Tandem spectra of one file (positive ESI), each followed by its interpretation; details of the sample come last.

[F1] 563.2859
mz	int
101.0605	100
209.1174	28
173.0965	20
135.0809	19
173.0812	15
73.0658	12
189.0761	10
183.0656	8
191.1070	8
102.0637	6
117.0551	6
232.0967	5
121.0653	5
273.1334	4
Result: Small ions: 117.0551 C5H9O3+, 101.0605 C5H9O2+, 73.0658 C4H9O+. No formula scored well. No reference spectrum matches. RT 8.6 min.

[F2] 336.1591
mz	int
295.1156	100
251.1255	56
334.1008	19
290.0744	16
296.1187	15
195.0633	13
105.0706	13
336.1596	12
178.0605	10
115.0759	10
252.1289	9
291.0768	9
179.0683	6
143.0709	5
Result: Ion formula C21H22NO3+; adduct and structure open. A better scan would help confirm this. Some main peaks are unassigned, so the spectrum may be mixed. RT 8.6 min.

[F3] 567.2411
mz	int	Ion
295.1155	100	C13H20NaO6+
251.1254	35	C12H20NaO4+
296.1188	15
337.2528	13
135.0809	11
173.0961	9	C12H13O+
412.2847	9
209.1175	9	C12H17O3+
195.0634	7	C8H12NaO4+
319.2418	6
101.0604	6	C5H9O2+
121.0653	6
117.0550	5	C5H9O3+
252.1291	5
Result: Tentative composition C26H40NaO12+. RT 8.6 min.

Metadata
Organism: Fusarium fujikuroi
Acquired on: Q Exactive
Material: culture extract
Medium: low-nitrogen ICI medium (6 mM NH4NO3)
Treatment: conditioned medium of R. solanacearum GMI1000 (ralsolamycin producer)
Dataset: Fusarium
Keywords: Co-Culture 10% ICI 100% ICI
Accession: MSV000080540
